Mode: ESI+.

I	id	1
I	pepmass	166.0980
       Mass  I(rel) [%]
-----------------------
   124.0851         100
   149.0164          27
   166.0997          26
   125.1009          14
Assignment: Ion formula probably C8H12N3O+. This scan alone may not settle the call. Some main peaks are unassigned, so the spectrum may be mixed. RT 579 s.

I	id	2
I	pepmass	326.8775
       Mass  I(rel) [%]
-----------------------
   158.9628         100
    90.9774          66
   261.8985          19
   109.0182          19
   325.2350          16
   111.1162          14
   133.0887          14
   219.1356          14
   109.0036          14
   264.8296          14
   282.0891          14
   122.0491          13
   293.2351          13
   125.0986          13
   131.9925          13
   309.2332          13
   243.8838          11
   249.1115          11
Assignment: Likely inorganic or metal-containing ion. This scan alone may not settle the call. RT 580 s.

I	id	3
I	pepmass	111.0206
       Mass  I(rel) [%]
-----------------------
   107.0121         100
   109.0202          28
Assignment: Ion formula probably C2H8O3P+. This scan alone may not settle the call. RT 580 s.

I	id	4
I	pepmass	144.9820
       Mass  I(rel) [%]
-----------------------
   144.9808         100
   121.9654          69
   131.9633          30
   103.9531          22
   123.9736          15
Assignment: Likely iron adduct ion: FeC3H7NO2+. RT 581 s.

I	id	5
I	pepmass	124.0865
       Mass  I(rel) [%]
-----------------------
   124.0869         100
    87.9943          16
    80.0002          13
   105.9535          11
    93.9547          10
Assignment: Ion formula probably C6H10N3+. This scan alone may not settle the call. RT 584 s.

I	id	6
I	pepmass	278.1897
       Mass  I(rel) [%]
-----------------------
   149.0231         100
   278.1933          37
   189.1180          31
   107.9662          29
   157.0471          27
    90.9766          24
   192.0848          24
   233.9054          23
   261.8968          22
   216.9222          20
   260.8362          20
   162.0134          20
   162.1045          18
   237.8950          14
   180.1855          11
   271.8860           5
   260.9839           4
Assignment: Ion formula probably C20H24N+. This scan alone may not settle the call. Some main peaks are unassigned, so the spectrum may be mixed. RT 584 s.

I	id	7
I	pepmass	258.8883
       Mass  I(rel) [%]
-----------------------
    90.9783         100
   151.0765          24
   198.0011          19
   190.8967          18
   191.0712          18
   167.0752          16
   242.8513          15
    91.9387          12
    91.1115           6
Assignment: Ion formula probably C7H3Cl4O2+. This scan alone may not settle the call. Some main peaks are unassigned, so the spectrum may be mixed. RT 586 s.

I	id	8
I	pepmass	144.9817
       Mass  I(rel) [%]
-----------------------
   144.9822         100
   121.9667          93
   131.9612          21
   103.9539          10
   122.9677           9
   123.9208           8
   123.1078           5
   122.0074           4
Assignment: Likely inorganic or metal-containing ion. RT 587 s.

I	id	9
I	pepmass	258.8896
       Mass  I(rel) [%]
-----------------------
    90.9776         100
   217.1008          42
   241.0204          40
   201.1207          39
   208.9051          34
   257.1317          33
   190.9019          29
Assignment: Ion formula probably C7H3Cl4O2+. This scan alone may not settle the call. Some main peaks are unassigned, so the spectrum may be mixed. RT 588 s.

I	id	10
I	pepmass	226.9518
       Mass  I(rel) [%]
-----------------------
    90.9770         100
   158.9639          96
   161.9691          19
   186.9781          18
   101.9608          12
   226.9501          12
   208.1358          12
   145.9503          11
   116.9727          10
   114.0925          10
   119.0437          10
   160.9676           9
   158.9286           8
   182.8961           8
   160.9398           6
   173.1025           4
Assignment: Likely inorganic or metal-containing ion. RT 589 s.

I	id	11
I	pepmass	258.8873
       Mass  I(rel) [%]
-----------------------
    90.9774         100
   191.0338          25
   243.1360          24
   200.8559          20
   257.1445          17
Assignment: Ion formula probably C7H3Cl4O2+. This scan alone may not settle the call. Some main peaks are unassigned, so the spectrum may be mixed. RT 591 s.

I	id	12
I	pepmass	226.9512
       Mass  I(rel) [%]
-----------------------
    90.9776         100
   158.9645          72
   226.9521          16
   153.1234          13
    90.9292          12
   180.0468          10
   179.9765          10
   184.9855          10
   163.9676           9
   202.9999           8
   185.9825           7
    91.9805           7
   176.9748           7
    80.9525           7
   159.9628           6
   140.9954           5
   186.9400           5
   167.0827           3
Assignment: Likely inorganic or metal-containing ion. RT 592 s.

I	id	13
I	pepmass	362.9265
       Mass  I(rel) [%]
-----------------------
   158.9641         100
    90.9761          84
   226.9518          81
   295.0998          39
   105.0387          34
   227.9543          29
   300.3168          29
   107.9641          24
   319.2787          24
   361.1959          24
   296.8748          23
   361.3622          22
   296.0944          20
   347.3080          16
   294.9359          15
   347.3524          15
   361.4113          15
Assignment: Likely inorganic or metal-containing ion. This scan alone may not settle the call. RT 593 s.

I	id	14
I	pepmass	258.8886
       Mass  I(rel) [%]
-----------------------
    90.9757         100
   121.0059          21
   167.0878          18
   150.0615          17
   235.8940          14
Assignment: Ion formula probably C7H3Cl4O2+. This scan alone may not settle the call. Some main peaks are unassigned, so the spectrum may be mixed. RT 593 s.

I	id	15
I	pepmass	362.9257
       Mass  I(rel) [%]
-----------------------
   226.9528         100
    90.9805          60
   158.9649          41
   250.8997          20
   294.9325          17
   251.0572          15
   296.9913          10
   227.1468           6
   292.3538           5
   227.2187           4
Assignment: Likely inorganic or metal-containing ion. RT 594 s.

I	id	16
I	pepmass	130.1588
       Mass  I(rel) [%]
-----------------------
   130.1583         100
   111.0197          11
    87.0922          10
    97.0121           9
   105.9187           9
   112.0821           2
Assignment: Ion formula probably C8H20N+. This scan alone may not settle the call. RT 594 s.

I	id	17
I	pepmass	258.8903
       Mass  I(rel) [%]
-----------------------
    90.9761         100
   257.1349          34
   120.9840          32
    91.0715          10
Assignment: Likely inorganic or metal-containing ion. RT 594 s.

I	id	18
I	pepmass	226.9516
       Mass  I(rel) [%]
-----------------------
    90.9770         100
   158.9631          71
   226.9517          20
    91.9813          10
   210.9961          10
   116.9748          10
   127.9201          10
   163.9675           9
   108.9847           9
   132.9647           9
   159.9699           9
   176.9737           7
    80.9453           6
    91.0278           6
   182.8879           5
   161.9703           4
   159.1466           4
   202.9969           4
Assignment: Likely inorganic or metal-containing ion. RT 596 s.

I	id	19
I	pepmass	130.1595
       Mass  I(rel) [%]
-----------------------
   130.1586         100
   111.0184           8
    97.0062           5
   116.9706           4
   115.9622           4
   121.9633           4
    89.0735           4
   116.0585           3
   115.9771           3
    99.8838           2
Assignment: Ion formula probably C8H20N+. This scan alone may not settle the call. RT 597 s.

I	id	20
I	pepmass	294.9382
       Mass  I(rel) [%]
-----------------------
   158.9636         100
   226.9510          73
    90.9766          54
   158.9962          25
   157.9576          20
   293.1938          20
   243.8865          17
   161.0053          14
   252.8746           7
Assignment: Likely salt cluster ion: C4O4F6Na3+. RT 597 s.

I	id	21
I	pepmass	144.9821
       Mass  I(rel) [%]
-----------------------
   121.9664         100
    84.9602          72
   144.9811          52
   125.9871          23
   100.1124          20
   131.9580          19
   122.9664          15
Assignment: Neutral losses: C2H4O2 to 84.9602. No confident formula. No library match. RT 598 s.

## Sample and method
Organism or sample type: Homo sapiens
Acquired on: maXis
Run details: time: week 9; clinical group: healthy; treatment: personal products resumed; method: C18 positive ESI, maXis Q-TOF; material: skin swab, Foot
Study: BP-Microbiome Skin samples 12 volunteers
